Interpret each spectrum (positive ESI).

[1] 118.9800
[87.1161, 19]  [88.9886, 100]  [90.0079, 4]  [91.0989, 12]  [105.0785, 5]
Likely inorganic or metal-containing ion. This scan alone may not settle the call. (p = 0.78). Retention 754 s.

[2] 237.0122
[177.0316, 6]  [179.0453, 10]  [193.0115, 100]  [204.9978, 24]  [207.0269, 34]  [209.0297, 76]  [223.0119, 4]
Likely inorganic or metal-containing ion. This scan alone may not settle the call. (p = 0.78). Retention 754 s.

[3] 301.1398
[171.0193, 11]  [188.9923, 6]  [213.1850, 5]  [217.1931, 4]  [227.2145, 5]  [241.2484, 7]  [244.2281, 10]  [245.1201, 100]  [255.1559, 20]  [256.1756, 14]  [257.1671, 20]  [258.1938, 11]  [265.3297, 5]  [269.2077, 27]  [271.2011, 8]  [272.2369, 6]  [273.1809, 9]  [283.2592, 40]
Best ion formula, uncertain: C16H22NaO4+. Another ion of the same compound would help confirm this. Some main peaks are unassigned, so the spectrum may be mixed. Retention 720 s.

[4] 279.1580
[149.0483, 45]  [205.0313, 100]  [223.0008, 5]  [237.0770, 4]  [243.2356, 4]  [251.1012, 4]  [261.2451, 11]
Best ion formula, uncertain: C16H23O4+. This scan alone may not settle the call. Some main peaks are unassigned, so the spectrum may be mixed. Retention 718 s.

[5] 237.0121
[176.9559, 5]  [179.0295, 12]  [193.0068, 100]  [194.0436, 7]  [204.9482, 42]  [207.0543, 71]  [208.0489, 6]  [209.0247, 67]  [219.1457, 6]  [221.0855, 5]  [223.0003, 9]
Likely inorganic or metal-containing ion. This scan alone may not settle the call. (p = 0.70). Retention 722 s.

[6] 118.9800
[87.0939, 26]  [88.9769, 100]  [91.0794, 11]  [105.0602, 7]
Likely inorganic or metal-containing ion. This scan alone may not settle the call. (p = 0.78). Retention 755 s.

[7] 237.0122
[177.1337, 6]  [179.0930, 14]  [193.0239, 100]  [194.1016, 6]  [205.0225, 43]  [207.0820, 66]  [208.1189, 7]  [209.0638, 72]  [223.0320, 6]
Likely inorganic or metal-containing ion. This scan alone may not settle the call. (p = 0.72). Retention 724 s.

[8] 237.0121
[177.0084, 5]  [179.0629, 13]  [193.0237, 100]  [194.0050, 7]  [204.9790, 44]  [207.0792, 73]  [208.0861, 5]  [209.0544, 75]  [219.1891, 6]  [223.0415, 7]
Likely inorganic or metal-containing ion. This scan alone may not settle the call. (p = 0.71). Retention 723 s.

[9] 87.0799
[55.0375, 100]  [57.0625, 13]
Best ion formula, uncertain: C5H11O+. This scan alone may not settle the call. Some main peaks are unassigned, so the spectrum may be mixed. Retention 725 s.

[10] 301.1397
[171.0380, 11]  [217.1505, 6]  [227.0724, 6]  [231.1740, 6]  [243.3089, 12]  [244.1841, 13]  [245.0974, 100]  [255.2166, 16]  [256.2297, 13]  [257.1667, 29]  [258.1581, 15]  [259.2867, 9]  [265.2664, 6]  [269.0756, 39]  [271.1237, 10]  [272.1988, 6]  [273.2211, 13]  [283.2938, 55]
Best ion formula, uncertain: C16H22NaO4+. Another ion of the same compound would help confirm this. Some main peaks are unassigned, so the spectrum may be mixed. Retention 721 s.

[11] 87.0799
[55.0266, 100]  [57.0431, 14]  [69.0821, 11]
Best ion formula, uncertain: C5H11O+. Some main peaks are unassigned, so the spectrum may be mixed. Retention 728 s.

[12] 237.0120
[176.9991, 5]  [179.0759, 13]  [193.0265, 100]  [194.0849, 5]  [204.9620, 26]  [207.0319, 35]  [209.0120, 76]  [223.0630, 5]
Likely inorganic or metal-containing ion. This scan alone may not settle the call. (p = 0.78). Retention 748 s.

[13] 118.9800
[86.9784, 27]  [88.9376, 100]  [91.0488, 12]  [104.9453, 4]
Likely inorganic or metal-containing ion. (p = 0.65). Retention 753 s.

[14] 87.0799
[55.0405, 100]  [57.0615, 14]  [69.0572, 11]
Best ion formula, uncertain: C5H11O+. This scan alone may not settle the call. Some main peaks are unassigned, so the spectrum may be mixed. Retention 727 s.

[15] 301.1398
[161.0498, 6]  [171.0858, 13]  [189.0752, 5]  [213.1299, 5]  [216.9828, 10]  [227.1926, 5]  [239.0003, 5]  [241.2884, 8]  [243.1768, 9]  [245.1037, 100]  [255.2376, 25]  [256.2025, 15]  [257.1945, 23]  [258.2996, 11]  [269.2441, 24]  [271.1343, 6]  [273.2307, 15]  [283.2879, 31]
Best ion formula, uncertain: C16H22NaO4+. Another ion of the same compound would help confirm this. Some main peaks are unassigned, so the spectrum may be mixed. Retention 719 s.

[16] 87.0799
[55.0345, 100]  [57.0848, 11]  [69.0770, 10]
Best ion formula, uncertain: C5H11O+. This scan alone may not settle the call. Some main peaks are unassigned, so the spectrum may be mixed. Retention 731 s.

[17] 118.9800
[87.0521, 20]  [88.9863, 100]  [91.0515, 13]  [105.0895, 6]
Likely inorganic or metal-containing ion. This scan alone may not settle the call. (p = 0.78). Retention 752 s.

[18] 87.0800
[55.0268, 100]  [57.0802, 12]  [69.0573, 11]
Best ion formula, uncertain: C5H11O+. This scan alone may not settle the call. Some main peaks are unassigned, so the spectrum may be mixed. Retention 719 s.

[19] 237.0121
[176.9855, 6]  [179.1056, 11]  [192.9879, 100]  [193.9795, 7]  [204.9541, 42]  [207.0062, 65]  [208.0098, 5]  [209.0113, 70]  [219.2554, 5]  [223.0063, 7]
Likely inorganic or metal-containing ion. This scan alone may not settle the call. (p = 0.78). Retention 726 s.

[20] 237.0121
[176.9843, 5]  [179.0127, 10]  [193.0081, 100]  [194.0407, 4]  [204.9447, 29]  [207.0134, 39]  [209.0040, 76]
Likely inorganic or metal-containing ion. This scan alone may not settle the call. (p = 0.75). Retention 749 s.

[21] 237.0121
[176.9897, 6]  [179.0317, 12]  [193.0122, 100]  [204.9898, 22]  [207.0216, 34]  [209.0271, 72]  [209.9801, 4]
Likely inorganic or metal-containing ion. This scan alone may not settle the call. (p = 0.78). Retention 755 s.

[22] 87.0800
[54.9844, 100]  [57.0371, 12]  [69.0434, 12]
Best ion formula, uncertain: C5H11O+. This scan alone may not settle the call. Some main peaks are unassigned, so the spectrum may be mixed. Retention 722 s.

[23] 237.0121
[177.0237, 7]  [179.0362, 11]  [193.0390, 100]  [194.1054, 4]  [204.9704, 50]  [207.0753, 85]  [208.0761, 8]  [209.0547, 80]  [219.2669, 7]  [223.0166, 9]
Likely inorganic or metal-containing ion. This scan alone may not settle the call. (p = 0.64). Retention 720 s.

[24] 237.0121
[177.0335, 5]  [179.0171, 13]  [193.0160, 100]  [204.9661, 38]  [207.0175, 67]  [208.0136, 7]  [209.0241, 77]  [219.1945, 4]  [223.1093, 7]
Likely inorganic or metal-containing ion. This scan alone may not settle the call. (p = 0.70). Retention 725 s.

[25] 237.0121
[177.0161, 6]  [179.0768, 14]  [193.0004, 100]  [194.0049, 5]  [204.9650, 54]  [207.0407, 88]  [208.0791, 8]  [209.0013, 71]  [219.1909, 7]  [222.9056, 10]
Likely inorganic or metal-containing ion. This scan alone may not settle the call. (p = 0.78). Retention 719 s.

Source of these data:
Organism or sample type: Homo sapiens
Mass spectrometer: LTQ Orbitrap Velos (Thermo Scientific)
Preparation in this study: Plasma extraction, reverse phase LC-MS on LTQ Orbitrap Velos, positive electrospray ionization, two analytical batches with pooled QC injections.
Material: maternal plasma
Title: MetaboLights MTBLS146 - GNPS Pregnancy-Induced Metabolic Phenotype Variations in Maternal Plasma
